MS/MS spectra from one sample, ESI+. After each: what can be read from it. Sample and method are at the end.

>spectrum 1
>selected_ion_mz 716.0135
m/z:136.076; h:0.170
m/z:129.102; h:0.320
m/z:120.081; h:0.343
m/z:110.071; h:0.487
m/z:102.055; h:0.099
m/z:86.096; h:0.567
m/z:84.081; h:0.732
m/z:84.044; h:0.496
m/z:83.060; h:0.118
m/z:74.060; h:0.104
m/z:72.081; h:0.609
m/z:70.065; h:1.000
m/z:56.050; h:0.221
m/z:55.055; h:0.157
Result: Fragments with one fitting formula: 136.076 C8H10NO+, 129.102 C6H13N2O+, 120.081 C8H10N+, 110.071 C5H8N3+, 102.055 C4H8NO2+, 86.096 C5H12N+, 84.081 C5H10N+, 84.044 C4H6NO+, 83.060 C4H7N2+, 74.060 C3H8NO+, 72.081 C4H10N+, 70.065 C4H8N+, 56.050 C3H6N+, 55.055 C4H7+. RT = 2.4 min

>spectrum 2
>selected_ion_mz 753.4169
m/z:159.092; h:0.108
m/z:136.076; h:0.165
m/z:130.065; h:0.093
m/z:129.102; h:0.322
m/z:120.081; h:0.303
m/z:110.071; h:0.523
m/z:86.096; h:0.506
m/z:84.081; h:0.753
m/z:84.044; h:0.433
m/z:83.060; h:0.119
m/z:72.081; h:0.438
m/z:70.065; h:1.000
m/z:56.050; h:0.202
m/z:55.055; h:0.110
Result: Fragments with one fitting formula: 159.092 C10H11N2+, 136.076 C8H10NO+, 130.065 C9H8N+, 129.102 C6H13N2O+, 120.081 C8H10N+, 110.071 C5H8N3+, 86.096 C5H12N+, 84.081 C5H10N+, 84.044 C4H6NO+, 83.060 C4H7N2+, 72.081 C4H10N+, 70.065 C4H8N+, 56.050 C3H6N+, 55.055 C4H7+. RT = 2.4 min

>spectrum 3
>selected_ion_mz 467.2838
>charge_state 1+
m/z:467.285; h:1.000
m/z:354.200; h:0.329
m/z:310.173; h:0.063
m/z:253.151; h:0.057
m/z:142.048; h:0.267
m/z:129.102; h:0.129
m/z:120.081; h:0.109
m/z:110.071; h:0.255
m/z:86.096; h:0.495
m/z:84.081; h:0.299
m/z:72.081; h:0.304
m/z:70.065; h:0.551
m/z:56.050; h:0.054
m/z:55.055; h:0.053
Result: C21H40N4NaO6+; most likely C21H40N4O6 as [M+Na]+. No structure assigned. (p = 0.90). RT = 2.3 min.
Peak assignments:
- m/z 467.285 C21H40N4NaO6+ precursor
- m/z 354.200 C15H29N3NaO5+
- m/z 310.173 C13H25N3NaO4+
- m/z 142.048 C4H9NNaO3+
- m/z 129.102 C6H13N2O+
- m/z 120.081 C8H10N+
- m/z 110.071 C5H8N3+
- m/z 86.096 C5H12N+
- m/z 84.081 C5H10N+
- m/z 72.081 C4H10N+
- m/z 70.065 C4H8N+
- m/z 56.050 C3H6N+
- m/z 55.055 C4H7+

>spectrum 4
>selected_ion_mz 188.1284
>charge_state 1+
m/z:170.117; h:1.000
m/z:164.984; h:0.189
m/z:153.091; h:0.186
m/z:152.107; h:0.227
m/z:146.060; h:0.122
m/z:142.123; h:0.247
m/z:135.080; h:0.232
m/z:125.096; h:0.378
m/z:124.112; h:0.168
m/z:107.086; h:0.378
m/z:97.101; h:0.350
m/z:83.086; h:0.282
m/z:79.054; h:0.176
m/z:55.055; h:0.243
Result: [M+H]+ of C9H17NO3; best candidate, uncertain: 9-amino-9-oxononanoic acid, NC(=O)CCCCCCCC(=O)O. Likely class: Fatty Acyls. (p = 0.51). RT = 2.2 min.
Chance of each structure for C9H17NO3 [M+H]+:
- 9-amino-9-oxononanoic acid, NC(=O)CCCCCCCC(=O)O, p=51%
- 8-amino-7-oxononanoic acid, CC(N)C(=O)CCCCCC(=O)O, p=7%
- 8-amino-2-methyl-8-oxooctanoic acid, CC(CCCCCC(N)=O)C(=O)O, p=5%
- something else, p=37%
Peak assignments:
- m/z 170.117 C9H16NO2+ (H2O lost)
- m/z 153.091 C9H13O2+ (H2O + NH3 lost)
- m/z 152.107 C9H14NO+ (2 H2O lost)
- m/z 142.123 C8H16NO+ (CH2O2 lost)
- m/z 135.080 C9H11O+ (2 H2O + NH3 lost)
- m/z 125.096 C8H13O+ (CH5NO2 lost)
- m/z 124.112 C8H14N+ (CH2O2 + H2O lost)
- m/z 107.086 C8H11+ (CH7NO3 lost)
- m/z 97.101 C7H13+ (C2H5NO3 lost)
- m/z 83.086 C6H11+
- m/z 79.054 C6H7+
- m/z 55.055 C4H7+

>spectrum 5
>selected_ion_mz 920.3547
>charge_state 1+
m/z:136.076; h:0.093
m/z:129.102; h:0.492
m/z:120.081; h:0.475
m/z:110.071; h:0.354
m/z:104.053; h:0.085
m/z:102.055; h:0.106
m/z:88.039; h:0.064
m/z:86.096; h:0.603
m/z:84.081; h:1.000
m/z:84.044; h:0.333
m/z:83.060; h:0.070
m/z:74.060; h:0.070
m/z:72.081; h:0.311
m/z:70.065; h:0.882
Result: Fragments with one fitting formula: 136.076 C8H10NO+, 129.102 C6H13N2O+, 120.081 C8H10N+, 110.071 C5H8N3+, 102.055 C4H8NO2+, 88.039 C3H6NO2+, 86.096 C5H12N+, 84.081 C5H10N+, 84.044 C4H6NO+, 83.060 C4H7N2+, 74.060 C3H8NO+, 72.081 C4H10N+, 70.065 C4H8N+. RT = 2.4 min

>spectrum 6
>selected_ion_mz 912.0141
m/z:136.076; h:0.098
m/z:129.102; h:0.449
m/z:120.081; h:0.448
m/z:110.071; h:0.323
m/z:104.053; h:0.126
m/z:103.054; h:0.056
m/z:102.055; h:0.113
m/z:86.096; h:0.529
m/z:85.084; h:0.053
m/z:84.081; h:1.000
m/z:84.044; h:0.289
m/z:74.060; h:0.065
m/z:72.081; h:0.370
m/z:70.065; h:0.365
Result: Fragments with one fitting formula: 136.076 C8H10NO+, 129.102 C6H13N2O+, 120.081 C8H10N+, 110.071 C5H8N3+, 103.054 C8H7+, 102.055 C4H8NO2+, 86.096 C5H12N+, 84.081 C5H10N+, 84.044 C4H6NO+, 74.060 C3H8NO+, 72.081 C4H10N+, 70.065 C4H8N+. RT = 2.4 min

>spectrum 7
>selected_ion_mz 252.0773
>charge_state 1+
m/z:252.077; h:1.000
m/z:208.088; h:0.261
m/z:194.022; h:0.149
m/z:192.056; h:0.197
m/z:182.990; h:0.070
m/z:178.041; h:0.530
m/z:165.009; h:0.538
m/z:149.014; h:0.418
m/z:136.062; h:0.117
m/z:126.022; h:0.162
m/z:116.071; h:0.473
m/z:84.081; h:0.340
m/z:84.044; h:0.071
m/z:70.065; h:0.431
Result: Neutral losses: CO2 to 208.088, C2H4O2 to 192.056. Fragments with one fitting formula: 136.062 C5H6N5+, 84.081 C5H10N+, 84.044 C4H6NO+, 70.065 C4H8N+. RT = 0.3 min

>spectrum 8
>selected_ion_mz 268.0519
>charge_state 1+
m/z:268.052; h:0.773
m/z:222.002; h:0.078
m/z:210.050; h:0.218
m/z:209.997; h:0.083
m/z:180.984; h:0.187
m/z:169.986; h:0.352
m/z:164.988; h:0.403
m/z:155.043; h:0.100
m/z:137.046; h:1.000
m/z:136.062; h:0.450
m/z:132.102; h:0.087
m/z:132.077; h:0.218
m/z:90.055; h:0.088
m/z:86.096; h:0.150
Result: Fragments with one fitting formula: 136.062 C5H6N5+. RT = 0.3 min

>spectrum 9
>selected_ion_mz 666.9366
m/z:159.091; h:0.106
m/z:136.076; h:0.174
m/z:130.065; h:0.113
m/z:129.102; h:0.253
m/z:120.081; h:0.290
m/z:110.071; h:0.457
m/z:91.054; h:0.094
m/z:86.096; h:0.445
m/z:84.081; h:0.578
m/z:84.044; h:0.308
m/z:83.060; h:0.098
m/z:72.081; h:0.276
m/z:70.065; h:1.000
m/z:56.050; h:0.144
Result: Fragments with one fitting formula: 159.091 C10H11N2+, 136.076 C8H10NO+, 130.065 C9H8N+, 129.102 C6H13N2O+, 120.081 C8H10N+, 110.071 C5H8N3+, 91.054 C7H7+, 86.096 C5H12N+, 84.081 C5H10N+, 84.044 C4H6NO+, 83.060 C4H7N2+, 72.081 C4H10N+, 70.065 C4H8N+, 56.050 C3H6N+. RT = 2.4 min

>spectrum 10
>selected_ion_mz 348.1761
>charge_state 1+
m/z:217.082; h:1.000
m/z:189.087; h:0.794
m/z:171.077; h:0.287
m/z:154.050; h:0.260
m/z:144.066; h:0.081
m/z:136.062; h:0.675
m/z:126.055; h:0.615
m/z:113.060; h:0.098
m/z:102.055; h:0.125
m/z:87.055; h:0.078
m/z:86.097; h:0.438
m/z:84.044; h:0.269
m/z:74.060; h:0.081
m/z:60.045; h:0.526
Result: Tentatively Ser-Glu-Ile, CCC(C)C(NC(=O)C(CCC(=O)O)NC(=O)C(N)CO)C(=O)O or a related isomer (C14H25N3O7, [M+H]+). (p = 0.51). RT = 1.2 min.
Chance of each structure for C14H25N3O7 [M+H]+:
- Ser-Glu-Ile, CCC(C)C(NC(=O)C(CCC(=O)O)NC(=O)C(N)CO)C(=O)O, p=12%
- Ser-Glu-Leu, CC(C)CC(NC(=O)C(CCC(=O)O)NC(=O)C(N)CO)C(=O)O, p=12%
- something else, p=76%
Peak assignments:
- m/z 217.082 C8H13N2O5+
- m/z 189.087 C7H13N2O4+
- m/z 171.077 C7H11N2O3+
- m/z 154.050 C7H8NO3+
- m/z 144.066 C6H10NO3+
- m/z 126.055 C6H8NO2+
- m/z 113.060 C6H9O2+
- m/z 102.055 C4H8NO2+
- m/z 87.055 C3H7N2O+
- m/z 86.097 C5H12N+
- m/z 84.044 C4H6NO+
- m/z 74.060 C3H8NO+
- m/z 60.045 C2H6NO+

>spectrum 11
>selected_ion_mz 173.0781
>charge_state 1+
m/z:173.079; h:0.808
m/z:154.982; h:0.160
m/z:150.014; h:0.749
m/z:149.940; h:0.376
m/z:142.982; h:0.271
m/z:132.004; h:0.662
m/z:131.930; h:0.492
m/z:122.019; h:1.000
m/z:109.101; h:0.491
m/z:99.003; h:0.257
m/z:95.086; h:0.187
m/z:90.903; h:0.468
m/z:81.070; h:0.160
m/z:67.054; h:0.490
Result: Tentative composition C6H14NaO4+. Another ion of the same compound would help confirm this. Much of the strong signal is not assigned to this ion. RT = 2.0 min

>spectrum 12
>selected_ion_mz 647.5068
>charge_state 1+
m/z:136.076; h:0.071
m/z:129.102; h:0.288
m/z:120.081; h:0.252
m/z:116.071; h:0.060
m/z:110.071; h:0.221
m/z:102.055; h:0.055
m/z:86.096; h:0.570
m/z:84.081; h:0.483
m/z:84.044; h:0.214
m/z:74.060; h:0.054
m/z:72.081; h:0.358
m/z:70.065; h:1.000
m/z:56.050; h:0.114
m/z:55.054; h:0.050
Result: Fragments with one fitting formula: 136.076 C8H10NO+, 129.102 C6H13N2O+, 120.081 C8H10N+, 116.071 C5H10NO2+, 110.071 C5H8N3+, 102.055 C4H8NO2+, 86.096 C5H12N+, 84.081 C5H10N+, 84.044 C4H6NO+, 74.060 C3H8NO+, 72.081 C4H10N+, 70.065 C4H8N+, 56.050 C3H6N+. RT = 2.3 min

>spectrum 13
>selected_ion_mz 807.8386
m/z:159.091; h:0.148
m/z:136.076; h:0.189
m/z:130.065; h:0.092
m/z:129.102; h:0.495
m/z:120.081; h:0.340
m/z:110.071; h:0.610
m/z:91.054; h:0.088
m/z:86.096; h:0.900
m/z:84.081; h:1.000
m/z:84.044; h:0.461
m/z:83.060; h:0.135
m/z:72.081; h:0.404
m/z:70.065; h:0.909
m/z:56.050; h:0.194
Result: Fragments with one fitting formula: 159.091 C10H11N2+, 136.076 C8H10NO+, 130.065 C9H8N+, 129.102 C6H13N2O+, 120.081 C8H10N+, 110.071 C5H8N3+, 91.054 C7H7+, 86.096 C5H12N+, 84.081 C5H10N+, 84.044 C4H6NO+, 83.060 C4H7N2+, 72.081 C4H10N+, 70.065 C4H8N+, 56.050 C3H6N+. RT = 2.4 min

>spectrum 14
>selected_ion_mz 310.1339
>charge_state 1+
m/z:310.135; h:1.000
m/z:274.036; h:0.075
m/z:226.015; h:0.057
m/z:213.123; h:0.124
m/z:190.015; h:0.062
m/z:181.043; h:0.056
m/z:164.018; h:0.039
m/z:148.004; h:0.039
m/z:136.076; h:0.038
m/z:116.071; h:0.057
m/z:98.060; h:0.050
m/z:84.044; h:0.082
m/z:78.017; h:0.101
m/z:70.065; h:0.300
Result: Fragments with one fitting formula: 116.071 C5H10NO2+, 98.060 C5H8NO+, 84.044 C4H6NO+, 70.065 C4H8N+. RT = 0.5 min

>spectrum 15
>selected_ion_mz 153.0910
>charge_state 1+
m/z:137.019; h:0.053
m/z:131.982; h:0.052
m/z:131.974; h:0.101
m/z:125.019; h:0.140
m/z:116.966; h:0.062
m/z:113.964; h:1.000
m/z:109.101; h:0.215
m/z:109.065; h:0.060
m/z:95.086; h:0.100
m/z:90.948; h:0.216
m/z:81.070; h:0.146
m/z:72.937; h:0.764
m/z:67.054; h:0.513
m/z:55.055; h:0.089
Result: Tentative composition C9H13O2+. Much of the strong signal is not assigned to this ion. RT = 0.9 min

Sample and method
Organism or sample type: Mus musculus
MS platform: Q Exactive
Preparation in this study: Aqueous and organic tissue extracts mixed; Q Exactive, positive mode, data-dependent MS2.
Extract: aqueous and organic extracts mixed
Material: oesophagus tissue
Method: Q Exactive, positive mode, ddMS2
Title: Mice GIMap Oesophagus Positive
Repository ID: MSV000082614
